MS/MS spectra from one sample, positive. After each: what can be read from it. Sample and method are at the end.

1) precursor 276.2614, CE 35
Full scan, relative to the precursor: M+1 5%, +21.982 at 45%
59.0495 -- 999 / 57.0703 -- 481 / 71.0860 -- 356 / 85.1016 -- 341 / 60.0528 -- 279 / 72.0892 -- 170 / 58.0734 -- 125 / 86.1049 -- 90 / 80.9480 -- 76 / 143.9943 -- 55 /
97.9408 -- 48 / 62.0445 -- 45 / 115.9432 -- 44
Ion C16H35O3+, likely [M+H]+ of C16H34O3; structure open. What was isolated is the M+1 isotope of that ion. It comes off at 8.5 min.

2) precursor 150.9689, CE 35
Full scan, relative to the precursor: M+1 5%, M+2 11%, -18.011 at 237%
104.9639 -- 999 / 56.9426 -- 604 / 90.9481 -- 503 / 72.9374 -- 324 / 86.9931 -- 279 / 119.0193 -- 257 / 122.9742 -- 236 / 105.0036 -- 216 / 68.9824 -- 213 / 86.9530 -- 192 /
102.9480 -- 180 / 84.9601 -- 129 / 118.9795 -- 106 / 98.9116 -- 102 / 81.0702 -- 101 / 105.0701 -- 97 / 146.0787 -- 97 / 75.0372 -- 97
Reads as inorganic or metal-containing ion. It comes off at 8.5 min.

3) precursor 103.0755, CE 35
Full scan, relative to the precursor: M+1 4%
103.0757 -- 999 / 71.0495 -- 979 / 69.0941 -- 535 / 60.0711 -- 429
Ion C5H11O2+, likely [M+H]+ of C5H10O2; structure open. It comes off at 8.4 min.
Assigned peaks: 71.0495 C4H7O+ (CH4O lost); 103.0757 precursor
Structure candidates for C5H10O2 [M+H]+, most likely first: Methyl butyrate, CCCC(=O)OC: 0.34; 2-methoxy-3-methylcyclopropan-1-ol, COC1C(C)C1O: 0.05; 2-methoxy-3-methyloxetane, COC1OCC1C: 0.04; other: 0.57

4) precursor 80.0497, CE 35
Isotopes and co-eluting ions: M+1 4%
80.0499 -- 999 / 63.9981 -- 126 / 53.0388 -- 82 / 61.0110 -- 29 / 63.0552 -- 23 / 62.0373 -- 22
Ion formula probably C5H6N+. It comes off at 8.4 min.

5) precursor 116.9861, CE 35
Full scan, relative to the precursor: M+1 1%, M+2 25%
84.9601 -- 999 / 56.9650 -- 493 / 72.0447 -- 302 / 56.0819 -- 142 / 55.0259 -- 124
Reads as inorganic or metal-containing ion. This scan alone may not settle the call. It comes off at 8.4 min.

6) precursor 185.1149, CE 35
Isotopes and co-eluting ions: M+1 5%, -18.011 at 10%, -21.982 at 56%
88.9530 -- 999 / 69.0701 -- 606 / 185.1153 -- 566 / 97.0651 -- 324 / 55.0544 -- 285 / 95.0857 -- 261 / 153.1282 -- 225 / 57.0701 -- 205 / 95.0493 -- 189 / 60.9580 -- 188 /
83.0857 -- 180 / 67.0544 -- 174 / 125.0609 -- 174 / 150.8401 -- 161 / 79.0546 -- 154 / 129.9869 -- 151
Ion formula probably C8H18NaO3+. It comes off at 8.5 min.
Assigned peaks: 55.0544 C4H7+ (C4H11NaO3 lost); 57.0701 C4H9+ (C4H9NaO3 lost); 67.0544 C5H7+ (C3H11NaO3 lost); 69.0701 C5H9+ (C3H9NaO3 lost); 79.0546 C6H7+ (C2H11NaO3 lost); 83.0857 C6H11+ (C2H7NaO3 lost); 95.0857 C7H11+ (CH7NaO3 lost); 97.0651 C6H9O+ (C2H9NaO2 lost); 185.1153 precursor

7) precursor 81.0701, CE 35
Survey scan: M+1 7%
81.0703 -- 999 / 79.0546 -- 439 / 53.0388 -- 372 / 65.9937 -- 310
Ion formula probably C6H9+. Possibly formed in the source. It comes off at 8.4 min.

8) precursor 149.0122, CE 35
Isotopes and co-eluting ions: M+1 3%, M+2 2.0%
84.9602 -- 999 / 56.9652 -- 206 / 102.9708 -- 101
Probably not a sample metabolite as such: calcium adduct ion, CaC3H9O4+. It comes off at 8.4 min.

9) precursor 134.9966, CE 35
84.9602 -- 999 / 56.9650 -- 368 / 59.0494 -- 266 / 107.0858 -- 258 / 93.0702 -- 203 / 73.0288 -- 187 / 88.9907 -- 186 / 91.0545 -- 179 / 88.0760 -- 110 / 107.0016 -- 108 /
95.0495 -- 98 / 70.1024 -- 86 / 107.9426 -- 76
Reads as metal adduct ion. The spectrum may be mixed. It comes off at 8.5 min.

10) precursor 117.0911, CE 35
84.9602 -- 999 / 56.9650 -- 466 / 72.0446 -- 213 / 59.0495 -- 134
Ion C6H13O2+, likely [M+H]+ of C6H12O2; structure open. Much of the strong signal is not assigned to this ion. The spectrum may be mixed. It comes off at 8.5 min.

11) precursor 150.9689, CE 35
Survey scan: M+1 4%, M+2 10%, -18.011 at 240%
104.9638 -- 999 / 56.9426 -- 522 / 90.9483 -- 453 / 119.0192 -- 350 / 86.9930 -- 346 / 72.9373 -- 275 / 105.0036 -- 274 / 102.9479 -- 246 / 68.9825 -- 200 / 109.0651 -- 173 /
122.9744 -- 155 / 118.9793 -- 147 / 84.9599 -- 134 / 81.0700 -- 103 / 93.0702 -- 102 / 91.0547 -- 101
Probably not a sample metabolite as such: iron adduct ion, FeC2H7O4+. It comes off at 8.4 min.

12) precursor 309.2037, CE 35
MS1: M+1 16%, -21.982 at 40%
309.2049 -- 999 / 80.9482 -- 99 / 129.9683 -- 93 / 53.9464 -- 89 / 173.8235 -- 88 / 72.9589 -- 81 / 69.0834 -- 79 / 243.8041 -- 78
Composition C16H30NaO4+; not identified further. Another ion of the same compound would help confirm this. It comes off at 8.4 min.

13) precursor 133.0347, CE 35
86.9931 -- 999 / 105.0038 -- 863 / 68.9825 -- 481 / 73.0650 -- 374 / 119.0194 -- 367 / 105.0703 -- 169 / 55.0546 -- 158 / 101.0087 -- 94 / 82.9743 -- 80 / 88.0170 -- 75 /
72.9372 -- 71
Probably not a sample metabolite as such: magnesium adduct ion, MgC3H9O4+. The spectrum may be mixed. It comes off at 8.4 min.

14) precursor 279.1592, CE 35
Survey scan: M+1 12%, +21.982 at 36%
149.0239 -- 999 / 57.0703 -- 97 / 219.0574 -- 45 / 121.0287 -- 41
Likely Dibutyl phthalate, CCCCOC(=O)c1ccccc1C(=O)OCCCC or a close isomer (C16H22O4, [M+H]+). Class: Benzene and substituted derivatives. It comes off at 8.4 min.
Assigned peaks: 57.0703 C4H9+; 121.0287 C7H5O2+ (C9H18O2 lost); 149.0239 C8H5O3+ (C8H18O lost)
Structure candidates for C16H22O4 [M+H]+, most likely first: Dibutyl phthalate, CCCCOC(=O)c1ccccc1C(=O)OCCCC: 0.81; Diisobutyl phthalate, CC(C)COC(=O)c1ccccc1C(=O)OCC(C)C: 0.06; other: 0.13

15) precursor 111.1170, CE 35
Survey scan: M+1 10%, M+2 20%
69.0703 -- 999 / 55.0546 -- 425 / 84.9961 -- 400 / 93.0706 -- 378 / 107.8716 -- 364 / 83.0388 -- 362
Composition C8H15+; not identified further. This scan alone may not settle the call. It comes off at 8.5 min.

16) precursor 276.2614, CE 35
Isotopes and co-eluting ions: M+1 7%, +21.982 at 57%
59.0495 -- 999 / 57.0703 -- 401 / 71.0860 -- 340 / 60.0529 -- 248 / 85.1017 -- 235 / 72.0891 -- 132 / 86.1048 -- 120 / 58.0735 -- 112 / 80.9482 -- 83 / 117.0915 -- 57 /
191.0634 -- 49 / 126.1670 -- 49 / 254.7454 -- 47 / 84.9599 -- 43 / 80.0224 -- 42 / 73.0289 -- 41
Ion C16H35O3+, likely [M+H]+ of C16H34O3; structure open. What was isolated is the M+1 isotope of that ion. It comes off at 8.4 min.

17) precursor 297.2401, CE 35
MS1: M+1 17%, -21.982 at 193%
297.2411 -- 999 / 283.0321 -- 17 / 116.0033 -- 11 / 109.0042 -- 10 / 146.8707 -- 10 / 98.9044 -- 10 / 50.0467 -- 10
Reads as siloxane background ion. This scan alone may not settle the call. It comes off at 8.4 min.

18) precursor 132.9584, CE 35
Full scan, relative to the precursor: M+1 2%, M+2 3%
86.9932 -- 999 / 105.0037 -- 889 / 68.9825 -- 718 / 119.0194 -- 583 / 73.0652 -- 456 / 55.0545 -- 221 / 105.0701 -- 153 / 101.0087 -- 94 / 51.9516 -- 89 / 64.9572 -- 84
Formula: undetermined. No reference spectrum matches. It comes off at 8.5 min.

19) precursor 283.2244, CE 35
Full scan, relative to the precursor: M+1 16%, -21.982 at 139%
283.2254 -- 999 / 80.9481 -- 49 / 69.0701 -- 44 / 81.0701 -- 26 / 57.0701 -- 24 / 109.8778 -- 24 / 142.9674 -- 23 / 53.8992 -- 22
Composition C15H32NaO3+; not identified further. Another ion of the same compound would help confirm this. It comes off at 8.4 min.

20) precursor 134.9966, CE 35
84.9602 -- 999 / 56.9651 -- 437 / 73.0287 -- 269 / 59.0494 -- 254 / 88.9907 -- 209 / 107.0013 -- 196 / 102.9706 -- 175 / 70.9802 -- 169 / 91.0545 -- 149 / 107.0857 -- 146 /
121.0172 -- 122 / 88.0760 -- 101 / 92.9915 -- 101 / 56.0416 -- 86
Reads as metal adduct ion. The spectrum may be mixed. It comes off at 8.4 min.

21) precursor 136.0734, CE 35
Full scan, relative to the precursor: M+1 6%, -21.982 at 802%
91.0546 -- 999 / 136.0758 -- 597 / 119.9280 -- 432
Composition C6H11NNaO+; not identified further. Another ion of the same compound would help confirm this. It comes off at 8.4 min.

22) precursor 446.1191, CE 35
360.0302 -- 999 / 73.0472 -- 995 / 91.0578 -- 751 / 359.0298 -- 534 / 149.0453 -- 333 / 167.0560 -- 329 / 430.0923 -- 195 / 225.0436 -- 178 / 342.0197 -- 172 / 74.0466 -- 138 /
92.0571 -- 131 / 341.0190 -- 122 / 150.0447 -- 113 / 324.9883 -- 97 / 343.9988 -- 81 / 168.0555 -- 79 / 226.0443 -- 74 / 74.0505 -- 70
Reads as siloxane background ion. It comes off at 8.4 min.

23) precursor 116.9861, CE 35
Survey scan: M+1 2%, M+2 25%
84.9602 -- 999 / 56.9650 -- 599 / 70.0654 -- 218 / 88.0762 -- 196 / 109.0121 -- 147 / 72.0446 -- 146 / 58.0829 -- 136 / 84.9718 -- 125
Reads as inorganic or metal-containing ion. This scan alone may not settle the call. It comes off at 8.5 min.

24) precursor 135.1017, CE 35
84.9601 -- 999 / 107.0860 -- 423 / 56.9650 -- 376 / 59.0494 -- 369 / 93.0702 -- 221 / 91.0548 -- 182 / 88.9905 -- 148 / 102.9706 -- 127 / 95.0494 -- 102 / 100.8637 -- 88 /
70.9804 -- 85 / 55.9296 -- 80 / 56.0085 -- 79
Ion formula probably C6H15O3+. Much of the strong signal is not assigned to this ion. The spectrum may be mixed. It comes off at 8.4 min.

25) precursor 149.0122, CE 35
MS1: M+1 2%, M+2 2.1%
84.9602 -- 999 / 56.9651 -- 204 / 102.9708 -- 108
Probably not a sample metabolite as such: calcium adduct ion, CaC3H9O4+. It comes off at 8.5 min.

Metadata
Sample origin: Vibrio cholerae
Acquired on: Thermo Fusion Orbitrap
Method: rp pos
Material: bacterial cells
Strain: N16961 background
Sample: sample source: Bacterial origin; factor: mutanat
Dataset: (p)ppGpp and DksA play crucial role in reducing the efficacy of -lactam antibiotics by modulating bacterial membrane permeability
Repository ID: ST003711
